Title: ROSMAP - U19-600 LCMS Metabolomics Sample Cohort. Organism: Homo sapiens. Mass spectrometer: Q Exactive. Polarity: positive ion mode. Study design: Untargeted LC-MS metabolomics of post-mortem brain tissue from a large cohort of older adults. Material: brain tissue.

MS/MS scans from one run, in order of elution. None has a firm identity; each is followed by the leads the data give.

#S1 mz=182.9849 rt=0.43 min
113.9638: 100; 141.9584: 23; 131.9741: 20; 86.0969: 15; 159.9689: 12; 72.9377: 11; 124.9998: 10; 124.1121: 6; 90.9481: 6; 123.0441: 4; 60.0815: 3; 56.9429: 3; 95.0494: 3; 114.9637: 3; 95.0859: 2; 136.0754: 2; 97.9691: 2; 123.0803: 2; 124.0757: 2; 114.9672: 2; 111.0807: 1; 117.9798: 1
Reads as inorganic or metal-containing ion.

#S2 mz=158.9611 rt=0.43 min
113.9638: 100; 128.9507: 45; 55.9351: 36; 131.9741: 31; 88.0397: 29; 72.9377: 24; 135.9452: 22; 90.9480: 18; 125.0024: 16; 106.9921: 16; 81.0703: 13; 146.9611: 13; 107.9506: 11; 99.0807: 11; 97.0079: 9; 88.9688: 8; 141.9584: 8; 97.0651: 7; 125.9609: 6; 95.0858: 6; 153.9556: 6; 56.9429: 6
Reads as inorganic or metal-containing ion.

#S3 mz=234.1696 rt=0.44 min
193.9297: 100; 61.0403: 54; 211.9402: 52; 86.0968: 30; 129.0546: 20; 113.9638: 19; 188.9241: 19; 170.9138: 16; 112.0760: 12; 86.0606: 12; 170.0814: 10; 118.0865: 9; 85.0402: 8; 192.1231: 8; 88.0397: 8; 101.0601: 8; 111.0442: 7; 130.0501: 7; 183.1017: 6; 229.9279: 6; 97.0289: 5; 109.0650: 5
Ion formula probably C11H24NO4+. This scan alone may not settle the call. Some main peaks are unassigned, so the spectrum may be mixed.

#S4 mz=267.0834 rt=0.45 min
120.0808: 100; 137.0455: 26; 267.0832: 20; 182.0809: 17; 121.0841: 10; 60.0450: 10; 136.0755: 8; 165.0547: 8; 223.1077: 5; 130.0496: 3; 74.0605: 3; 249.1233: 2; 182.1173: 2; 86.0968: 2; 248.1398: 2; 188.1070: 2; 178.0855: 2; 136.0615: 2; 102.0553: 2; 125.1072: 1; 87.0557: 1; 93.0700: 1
By mass alone: 137.0455 C5H5N4O+, 136.0755 C8H10NO+, 120.0808 C8H10N+. Ranked ion formulas (unconfirmed): C9H11N6O4+, score 0.41. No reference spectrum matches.

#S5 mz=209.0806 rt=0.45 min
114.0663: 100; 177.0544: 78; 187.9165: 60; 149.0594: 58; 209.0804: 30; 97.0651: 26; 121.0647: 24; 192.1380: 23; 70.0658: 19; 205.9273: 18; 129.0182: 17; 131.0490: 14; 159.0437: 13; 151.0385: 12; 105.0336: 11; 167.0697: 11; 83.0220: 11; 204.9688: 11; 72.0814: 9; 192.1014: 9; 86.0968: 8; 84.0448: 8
Mass differences fit CH4O to 177.0544, C2H2O to 167.0697, C2H4O2 to 149.0594. By mass alone: 129.0182 C5H5O4+, 121.0647 C8H9O+, 114.0663 C4H8N3O+, 97.0651 C6H9O+, 84.0448 C4H6NO+. No formula scored well. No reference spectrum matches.

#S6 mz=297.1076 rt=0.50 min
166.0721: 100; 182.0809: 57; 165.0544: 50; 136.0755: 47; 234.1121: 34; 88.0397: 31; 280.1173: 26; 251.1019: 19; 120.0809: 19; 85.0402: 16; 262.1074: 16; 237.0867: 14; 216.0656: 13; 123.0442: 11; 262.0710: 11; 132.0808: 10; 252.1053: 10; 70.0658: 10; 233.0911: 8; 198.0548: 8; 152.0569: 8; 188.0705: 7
Tentatively Aspartyltyrosine, NC(CC(=O)O)C(=O)NC(Cc1ccc(O)cc1)C(=O)O or a related isomer (C13H16N2O6, [M+H]+).
Assigned peaks: m/z 70.0658 C4H8N+; m/z 85.0402 C3H5N2O+; m/z 88.0397 C3H6NO2+; m/z 120.0809 C8H10N+; m/z 123.0442 C7H7O2+; m/z 132.0808 C9H10N+; m/z 136.0755 C8H10NO+; m/z 165.0544 C9H9O3+; m/z 166.0721 C5H12NO5+; m/z 182.0809 C9H12NO3+; m/z 188.0705 C11H10NO2+; m/z 198.0548 C12H8NO2+ (CH9NO4 lost); m/z 216.0656 C12H10NO3+ (CH7NO3 lost); m/z 237.0867 C11H13N2O4+ (C2H4O2 lost); m/z 251.1019 C12H15N2O4+ (CH2O2 lost); m/z 262.0710 C13H12NO5+ (H2O + NH3 lost)
Chance of each structure for C13H16N2O6 [M+H]+: Aspartyltyrosine, NC(CC(=O)O)C(=O)NC(Cc1ccc(O)cc1)C(=O)O, p=0.60; NC(CC(=O)NC(Cc1ccc(O)cc1)C(=O)O)C(=O)O, p=0.08; not listed, p=0.32

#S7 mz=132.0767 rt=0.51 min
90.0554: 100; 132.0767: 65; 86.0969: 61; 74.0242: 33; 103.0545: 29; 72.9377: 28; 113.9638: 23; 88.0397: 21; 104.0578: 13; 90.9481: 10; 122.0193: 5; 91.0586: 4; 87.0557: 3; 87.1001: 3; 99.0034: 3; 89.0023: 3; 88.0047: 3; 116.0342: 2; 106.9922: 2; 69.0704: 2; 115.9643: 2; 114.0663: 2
Likely Creatine, CN(CC(=O)O)C(=N)N (C4H9N3O2, [M+H]+).
Assigned peaks: m/z 74.0242 C2H4NO2+ (C2H6N2 lost); m/z 88.0397 C3H6NO2+ (CH4N2 lost); m/z 90.0554 C3H8NO2+ (CH2N2 lost); m/z 132.0767 precursor
Chance of each structure for C4H9N3O2 [M+H]+: Creatine, CN(CC(=O)O)C(=N)N, p=0.85; not listed, p=0.15

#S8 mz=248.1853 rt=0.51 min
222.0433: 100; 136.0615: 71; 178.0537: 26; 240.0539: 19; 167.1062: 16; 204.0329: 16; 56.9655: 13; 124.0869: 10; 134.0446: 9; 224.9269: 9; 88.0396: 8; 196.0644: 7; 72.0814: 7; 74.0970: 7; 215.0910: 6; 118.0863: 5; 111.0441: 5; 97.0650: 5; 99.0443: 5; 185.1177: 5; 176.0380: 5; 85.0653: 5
Ion formula probably C12H26NO4+. This scan alone may not settle the call. Some main peaks are unassigned, so the spectrum may be mixed.

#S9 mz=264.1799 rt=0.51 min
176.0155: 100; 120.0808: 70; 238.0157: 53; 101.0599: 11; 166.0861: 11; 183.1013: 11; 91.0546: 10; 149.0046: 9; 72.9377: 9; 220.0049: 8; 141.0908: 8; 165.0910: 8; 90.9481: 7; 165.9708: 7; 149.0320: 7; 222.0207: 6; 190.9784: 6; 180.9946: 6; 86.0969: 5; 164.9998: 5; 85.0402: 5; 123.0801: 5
Ion formula probably C12H26NO5+. The call may need more than this one scan. Some main peaks are unassigned, so the spectrum may be mixed.

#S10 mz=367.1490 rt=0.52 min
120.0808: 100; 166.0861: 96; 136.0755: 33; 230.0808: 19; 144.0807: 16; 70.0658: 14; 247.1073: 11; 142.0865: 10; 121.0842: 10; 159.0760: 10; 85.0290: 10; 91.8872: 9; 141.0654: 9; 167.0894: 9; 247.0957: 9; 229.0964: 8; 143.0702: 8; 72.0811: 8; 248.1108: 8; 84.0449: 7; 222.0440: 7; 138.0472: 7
Likely formula C17H22N2O7 ([M+H]+, ion C17H23N2O7+). This scan alone may not settle the call.
Assigned peaks: m/z 70.0658 C4H8N+; m/z 72.0811 C4H10N+; m/z 84.0449 C4H6NO+; m/z 85.0290 C4H5O2+; m/z 120.0808 C8H10N+; m/z 136.0755 C8H10NO+; m/z 141.0654 C6H9N2O2+; m/z 142.0865 C7H12NO2+; m/z 143.0702 C7H11O3+; m/z 144.0807 C10H10N+; m/z 159.0760 C6H11N2O3+; m/z 166.0861 C9H12NO2+; m/z 229.0964 C13H13N2O2+; m/z 230.0808 C13H12NO3+; m/z 247.0957 C14H15O4+; m/z 247.1073 C13H15N2O3+
Chance of each structure for C17H22N2O7 [M+H]+: Tryptophan 2-C-mannoside, NC(Cc1c(C2OC(CO)C(O)C(O)C2O)[nH]c2ccccc12)C(=O)O, p=0.23; 1-beta-D-Glucopyranosyl-L-tryptophan, NC(Cc1cn(C2OC(CO)C(O)C(O)C2O)c2ccccc12)C(=O)O, p=0.06; not listed, p=0.71

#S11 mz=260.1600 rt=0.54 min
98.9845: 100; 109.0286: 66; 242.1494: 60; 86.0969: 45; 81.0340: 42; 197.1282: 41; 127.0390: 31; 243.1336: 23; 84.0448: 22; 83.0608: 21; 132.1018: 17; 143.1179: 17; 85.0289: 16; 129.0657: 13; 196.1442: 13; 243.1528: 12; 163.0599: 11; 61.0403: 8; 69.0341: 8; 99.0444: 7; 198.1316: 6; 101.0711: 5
Likely formula C11H21N3O4 ([M+H]+, ion C11H22N3O4+).
Assigned peaks: m/z 69.0341 C4H5O+; m/z 81.0340 C5H5O+; m/z 83.0608 C4H7N2+; m/z 84.0448 C4H6NO+; m/z 85.0289 C4H5O2+; m/z 86.0969 C5H12N+; m/z 99.0444 C5H7O2+; m/z 101.0711 C4H9N2O+; m/z 109.0286 C6H5O2+; m/z 127.0390 C6H7O3+; m/z 129.0657 C5H9N2O2+; m/z 132.1018 C6H14NO2+; m/z 143.1179 C7H15N2O+; m/z 196.1442 C10H18N3O+ (CH2O2 + H2O lost); m/z 197.1282 C10H17N2O2+ (CH5NO2 lost); m/z 242.1494 C11H20N3O3+ (H2O lost); m/z 243.1336 C11H19N2O4+ (NH3 lost)
Chance of each structure for C11H21N3O4 [M+H]+: Gln-Leu, CC(C)CC(NC(=O)C(N)CCC(N)=O)C(=O)O, p=0.15; not listed, p=0.85

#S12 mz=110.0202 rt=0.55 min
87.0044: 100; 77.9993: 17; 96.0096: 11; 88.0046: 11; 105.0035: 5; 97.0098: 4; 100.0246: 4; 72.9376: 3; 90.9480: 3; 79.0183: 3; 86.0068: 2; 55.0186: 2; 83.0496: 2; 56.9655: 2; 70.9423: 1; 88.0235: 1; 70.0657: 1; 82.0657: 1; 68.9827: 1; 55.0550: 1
Likely magnesium adduct ion: MgC2H4N3O+. This scan alone may not settle the call.

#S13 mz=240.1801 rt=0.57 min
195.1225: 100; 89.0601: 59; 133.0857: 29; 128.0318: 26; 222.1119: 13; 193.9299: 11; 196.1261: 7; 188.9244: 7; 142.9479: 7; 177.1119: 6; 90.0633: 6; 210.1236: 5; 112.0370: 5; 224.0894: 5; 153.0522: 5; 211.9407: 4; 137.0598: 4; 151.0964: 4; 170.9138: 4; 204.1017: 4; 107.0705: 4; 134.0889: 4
Tentatively 3,6,9,12-Tetraoxatetradecan-1-ol, CCOCCOCCOCCOCCO (C10H22O5, [M+NH4]+). This scan alone may not settle the call.
Assigned peaks: m/z 89.0601 C4H9O2+; m/z 151.0964 C6H15O4+ (C4H11NO lost); m/z 177.1119 C8H17O4+ (C2H9NO lost); m/z 195.1225 C8H19O5+ (C2H7N lost)
Chance of each structure for C10H22O5 [M+NH4]+: 3,6,9,12-Tetraoxatetradecan-1-ol, CCOCCOCCOCCOCCO, p=0.55; not listed, p=0.45

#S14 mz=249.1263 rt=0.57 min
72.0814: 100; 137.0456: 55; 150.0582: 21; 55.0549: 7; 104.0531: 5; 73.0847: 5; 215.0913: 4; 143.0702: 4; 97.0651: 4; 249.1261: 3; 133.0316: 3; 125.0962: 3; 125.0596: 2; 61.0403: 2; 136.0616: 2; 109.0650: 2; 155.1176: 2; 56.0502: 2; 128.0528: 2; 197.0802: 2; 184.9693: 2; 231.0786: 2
Likely CSCCC(NC(=O)C(N)C(C)C)C(=O)O or a close isomer (C10H20N2O3S, [M+H]+).
Assigned peaks: m/z 55.0549 C4H7+; m/z 72.0814 C4H10N+; m/z 104.0531 C4H10NS+; m/z 143.0702 C7H11O3+; m/z 150.0582 C5H12NO2S+ (C5H9NO lost); m/z 249.1261 precursor
Chance of each structure for C10H20N2O3S [M+H]+: CSCCC(NC(=O)C(N)C(C)C)C(=O)O, p=0.75; not listed, p=0.25

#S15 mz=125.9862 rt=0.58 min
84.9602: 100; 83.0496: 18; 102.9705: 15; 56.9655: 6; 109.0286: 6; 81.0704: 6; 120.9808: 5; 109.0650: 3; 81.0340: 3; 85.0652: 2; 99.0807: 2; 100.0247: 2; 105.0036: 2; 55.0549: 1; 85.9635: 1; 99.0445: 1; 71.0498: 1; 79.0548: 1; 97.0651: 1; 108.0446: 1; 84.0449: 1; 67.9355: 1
Likely calcium adduct ion: CaC3H4NO2+.
